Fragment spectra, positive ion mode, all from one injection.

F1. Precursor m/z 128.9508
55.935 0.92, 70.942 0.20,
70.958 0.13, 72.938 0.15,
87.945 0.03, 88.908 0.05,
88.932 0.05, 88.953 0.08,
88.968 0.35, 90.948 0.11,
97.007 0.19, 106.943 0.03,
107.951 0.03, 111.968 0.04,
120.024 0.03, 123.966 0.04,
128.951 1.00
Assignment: Reads as inorganic or metal-containing ion. Estimated probability 0.80. Retention 140 s.

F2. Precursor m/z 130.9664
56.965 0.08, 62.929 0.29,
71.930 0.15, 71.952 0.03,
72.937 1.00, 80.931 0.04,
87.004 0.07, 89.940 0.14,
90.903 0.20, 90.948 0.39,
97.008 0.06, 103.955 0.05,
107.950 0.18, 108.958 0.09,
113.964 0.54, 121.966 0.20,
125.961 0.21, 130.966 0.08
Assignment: Reads as inorganic or metal-containing ion. Estimated probability 0.80. Retention 125 s.

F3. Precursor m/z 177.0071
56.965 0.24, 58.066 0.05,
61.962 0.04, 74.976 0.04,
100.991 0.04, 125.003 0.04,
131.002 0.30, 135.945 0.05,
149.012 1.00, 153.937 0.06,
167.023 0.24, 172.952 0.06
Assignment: Reads as calcium adduct ion (CaC4H9O5+). Estimated probability 0.97. Retention 115 s.

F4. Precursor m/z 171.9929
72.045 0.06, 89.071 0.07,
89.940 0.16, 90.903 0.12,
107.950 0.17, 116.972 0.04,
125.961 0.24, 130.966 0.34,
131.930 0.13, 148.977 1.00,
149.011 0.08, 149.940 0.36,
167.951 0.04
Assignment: Reads as inorganic or metal-containing ion. Estimated probability 0.80. Retention 130 s.

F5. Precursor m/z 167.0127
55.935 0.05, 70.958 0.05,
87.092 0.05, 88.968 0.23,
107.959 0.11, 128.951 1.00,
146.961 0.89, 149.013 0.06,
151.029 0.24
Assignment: Reads as inorganic or metal-containing ion. Estimated probability 0.80. Retention 111 s.

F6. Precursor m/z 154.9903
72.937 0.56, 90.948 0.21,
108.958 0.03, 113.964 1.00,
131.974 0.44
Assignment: Reads as inorganic or metal-containing ion. Estimated probability 0.80. Retention 143 s.

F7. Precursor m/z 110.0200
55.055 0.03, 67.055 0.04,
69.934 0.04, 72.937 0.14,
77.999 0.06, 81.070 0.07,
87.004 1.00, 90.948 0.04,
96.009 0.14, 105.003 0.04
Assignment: Reads as magnesium adduct ion (MgC2H4N3O+). This scan alone may not settle the call. Estimated probability 0.90. Retention 124 s.

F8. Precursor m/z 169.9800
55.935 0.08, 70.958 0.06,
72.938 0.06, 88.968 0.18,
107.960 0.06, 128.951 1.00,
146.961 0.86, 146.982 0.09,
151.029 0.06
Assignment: Reads as inorganic or metal-containing ion. Estimated probability 0.80. Retention 124 s.

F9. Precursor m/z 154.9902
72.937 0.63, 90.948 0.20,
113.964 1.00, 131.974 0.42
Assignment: Reads as inorganic or metal-containing ion. Estimated probability 0.80. Retention 122 s.

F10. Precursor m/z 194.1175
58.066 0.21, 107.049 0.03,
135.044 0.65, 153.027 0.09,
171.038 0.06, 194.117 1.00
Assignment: [M]+ of C11H16NO2; best candidate, uncertain: (4-carboxyphenyl)methyl-trimethylazanium, C[N+](C)(C)Cc1ccc(C(=O)O)cc1. Estimated probability 0.57. Retention 127 s.
Peaks:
194.117 precursor
135.044 C8H7O2+ loss of C3H9N
107.049 C7H7O+ loss of C4H9NO
58.066 C3H8N+ loss of C8H8O2
Candidates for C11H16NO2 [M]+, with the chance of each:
0.57 (4-carboxyphenyl)methyl-trimethylazanium, C[N+](C)(C)Cc1ccc(C(=O)O)cc1
0.06 (3-carboxyphenyl)methyl-trimethylazanium, C[N+](C)(C)Cc1cccc(C(=O)O)c1
0.37 none of these

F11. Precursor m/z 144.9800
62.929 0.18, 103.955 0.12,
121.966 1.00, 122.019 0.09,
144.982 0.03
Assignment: Reads as inorganic or metal-containing ion. Estimated probability 0.80. Retention 115 s.

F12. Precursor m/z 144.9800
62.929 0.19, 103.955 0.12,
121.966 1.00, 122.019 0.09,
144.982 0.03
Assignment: Reads as inorganic or metal-containing ion. Estimated probability 0.80. Retention 136 s.

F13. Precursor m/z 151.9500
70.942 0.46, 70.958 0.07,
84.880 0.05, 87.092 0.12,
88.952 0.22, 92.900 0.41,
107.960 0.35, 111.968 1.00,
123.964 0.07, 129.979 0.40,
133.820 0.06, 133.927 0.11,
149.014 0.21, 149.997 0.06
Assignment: Reads as inorganic or metal-containing ion. Estimated probability 0.80. Retention 118 s.

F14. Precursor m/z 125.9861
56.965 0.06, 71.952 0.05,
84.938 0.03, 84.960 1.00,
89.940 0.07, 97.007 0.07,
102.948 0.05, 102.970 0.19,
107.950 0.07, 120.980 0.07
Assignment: Reads as inorganic or metal-containing ion. Estimated probability 0.80. Retention 103 s.

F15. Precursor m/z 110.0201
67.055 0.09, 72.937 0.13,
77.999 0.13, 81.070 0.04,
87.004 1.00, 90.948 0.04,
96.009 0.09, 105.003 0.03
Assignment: Reads as magnesium adduct ion (MgC2H4N3O+). This scan alone may not settle the call. Estimated probability 0.90. Retention 145 s.

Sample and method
Acquired on: Q Exactive
Run type: blank
Method: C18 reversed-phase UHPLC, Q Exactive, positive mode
Title: SEED - Rat Cecum
